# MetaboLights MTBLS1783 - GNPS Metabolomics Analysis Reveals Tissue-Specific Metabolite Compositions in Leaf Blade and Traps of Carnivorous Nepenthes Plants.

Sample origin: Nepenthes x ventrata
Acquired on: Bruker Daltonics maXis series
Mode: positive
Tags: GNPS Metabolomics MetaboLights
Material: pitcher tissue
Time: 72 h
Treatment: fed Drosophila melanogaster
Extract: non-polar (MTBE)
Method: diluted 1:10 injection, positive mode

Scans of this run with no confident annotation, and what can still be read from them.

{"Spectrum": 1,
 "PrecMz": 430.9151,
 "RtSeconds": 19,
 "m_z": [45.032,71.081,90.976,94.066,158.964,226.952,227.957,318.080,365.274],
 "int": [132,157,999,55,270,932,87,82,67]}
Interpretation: Likely inorganic or metal-containing ion.

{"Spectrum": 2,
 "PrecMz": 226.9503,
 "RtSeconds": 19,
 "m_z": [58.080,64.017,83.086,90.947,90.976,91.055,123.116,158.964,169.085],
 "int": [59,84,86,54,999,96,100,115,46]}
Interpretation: Reads as salt cluster ion (C3H3O6Na4+).

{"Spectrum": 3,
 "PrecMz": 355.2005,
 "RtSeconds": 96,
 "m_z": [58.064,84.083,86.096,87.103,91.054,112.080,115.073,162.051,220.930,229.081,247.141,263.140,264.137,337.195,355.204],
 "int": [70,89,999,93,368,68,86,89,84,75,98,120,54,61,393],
 "annotation": ["C3H8N+","","C5H12N+","","C7H7+","","","","","","","","C18H18NO+","","precursor"]}
Interpretation: The ion is C21H27N2O3+. A better scan would help confirm this.
